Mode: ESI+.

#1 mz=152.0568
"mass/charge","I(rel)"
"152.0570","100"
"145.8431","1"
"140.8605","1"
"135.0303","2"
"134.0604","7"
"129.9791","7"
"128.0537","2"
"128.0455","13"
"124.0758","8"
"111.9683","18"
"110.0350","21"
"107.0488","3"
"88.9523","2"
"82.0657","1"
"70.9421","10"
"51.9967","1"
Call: Composition C5H6N5O+; not identified further. It comes off at 0.6 min.

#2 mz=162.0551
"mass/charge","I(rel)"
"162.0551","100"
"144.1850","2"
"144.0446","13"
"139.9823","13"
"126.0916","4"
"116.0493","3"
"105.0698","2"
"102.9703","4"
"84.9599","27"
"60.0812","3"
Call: Composition C9H8NO2+; not identified further. It comes off at 0.7 min.

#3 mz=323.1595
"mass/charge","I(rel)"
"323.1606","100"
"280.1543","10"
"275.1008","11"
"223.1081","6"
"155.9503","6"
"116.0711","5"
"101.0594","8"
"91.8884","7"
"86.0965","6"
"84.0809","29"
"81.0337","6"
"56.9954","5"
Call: Mass differences fit HNCO to 280.1543. By mass alone: 116.0711 C5H10NO2+, 101.0594 C5H9O2+, 86.0965 C5H12N+, 84.0809 C5H10N+, 81.0337 C5H5O+. Possible markers: 86.0965 (leucine or isoleucine immonium), 84.0809 (lysine or pipecolate immonium). It comes off at 0.6 min.

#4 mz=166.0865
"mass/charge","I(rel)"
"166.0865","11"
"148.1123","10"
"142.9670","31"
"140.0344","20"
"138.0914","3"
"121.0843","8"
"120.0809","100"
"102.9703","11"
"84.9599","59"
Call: [M+H]+ of C9H11NO2, probably Phenylalanine, NC(Cc1ccccc1)C(=O)O. Much of the strong signal is not assigned to this ion. It comes off at 0.7 min.

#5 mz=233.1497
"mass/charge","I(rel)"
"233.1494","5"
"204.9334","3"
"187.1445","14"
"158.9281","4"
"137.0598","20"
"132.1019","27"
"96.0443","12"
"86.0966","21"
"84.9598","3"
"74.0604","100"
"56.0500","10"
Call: Ion C10H21N2O4+, likely [M+H]+ of C10H20N2O4; structure open. Likely class: Carboxylic acids and derivatives. It comes off at 0.6 min.
Ranked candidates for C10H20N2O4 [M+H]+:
- Threonylleucine, CC(C)CC(NC(=O)C(N)C(C)O)C(=O)O (0.30)
- Thr-Ile, CCC(C)C(NC(=O)C(N)C(C)O)C(=O)O (0.10)
- something else (0.60)
Peaks:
- 56.0500 = C3H6N+ loss of C7H15NO4
- 74.0604 = C3H8NO+ loss of C7H13NO3
- 86.0966 = C5H12N+ loss of C5H9NO4
- 96.0443 = C5H6NO+ loss of C5H15NO3
- 132.1019 = C6H14NO2+ loss of C4H7NO2
- 137.0598 = C8H9O2+ loss of C2H12N2O2
- 187.1445 = C9H19N2O2+ loss of CH2O2
- 233.1494 = C10H21N2O4+ (precursor)

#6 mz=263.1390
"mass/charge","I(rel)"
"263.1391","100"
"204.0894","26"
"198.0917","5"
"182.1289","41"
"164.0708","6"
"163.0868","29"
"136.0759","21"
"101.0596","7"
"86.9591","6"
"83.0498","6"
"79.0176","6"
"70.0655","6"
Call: Composition C14H19N2O3+; not identified further. This scan alone may not settle the call. It comes off at 0.6 min.
Peaks:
- 70.0655 = C4H8N+ loss of C10H11NO3
- 79.0176 = C5H3O+ loss of C9H16N2O2
- 83.0498 = C5H7O+ loss of C9H12N2O2
- 101.0596 = C5H9O2+ loss of C9H10N2O
- 136.0759 = C8H10NO+ loss of C6H9NO2
- 163.0868 = C9H11N2O+ loss of C5H8O2
- 164.0708 = C9H10NO2+ loss of C5H9NO
- 198.0917 = C13H12NO+ loss of CH7NO2
- 204.0894 = C11H12N2O2+•
- 263.1391 = C14H19N2O3+ (precursor)

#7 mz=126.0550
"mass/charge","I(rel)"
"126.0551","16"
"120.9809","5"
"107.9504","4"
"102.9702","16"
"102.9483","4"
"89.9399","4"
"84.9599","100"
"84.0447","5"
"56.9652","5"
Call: Composition C6H8NO2+; not identified further. This scan alone may not settle the call. Much of the strong signal is not assigned to this ion. It comes off at 0.7 min.

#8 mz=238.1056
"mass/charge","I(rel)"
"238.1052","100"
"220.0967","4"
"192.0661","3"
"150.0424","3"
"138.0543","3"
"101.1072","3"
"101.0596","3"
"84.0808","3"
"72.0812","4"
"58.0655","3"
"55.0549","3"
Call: Ion C10H17NNaO4+, likely [M+Na]+ of C10H17NO4; structure open. Another ion of the same compound would help confirm this. It comes off at 0.6 min.
Peaks:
- 55.0549 = C4H7+ loss of C6H10NNaO4
- 58.0655 = C3H8N+ loss of C7H9NaO4
- 72.0812 = C4H10N+ loss of C6H7NaO4
- 84.0808 = C5H10N+ loss of C5H7NaO4
- 101.0596 = C5H9O2+ loss of C5H8NNaO2
- 138.0543 = C7H8NO2+ loss of C3H9NaO2
- 238.1052 = C10H17NNaO4+ (precursor)

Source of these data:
Source: Rattus
Instrument: Q Exactive
Preparation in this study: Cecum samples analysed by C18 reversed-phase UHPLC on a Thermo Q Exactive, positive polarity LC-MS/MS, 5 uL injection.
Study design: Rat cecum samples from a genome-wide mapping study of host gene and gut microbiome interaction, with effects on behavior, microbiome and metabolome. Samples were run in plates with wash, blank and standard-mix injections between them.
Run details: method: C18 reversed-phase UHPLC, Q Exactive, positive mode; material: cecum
Dataset: SEED - Rat Cecum
MassIVE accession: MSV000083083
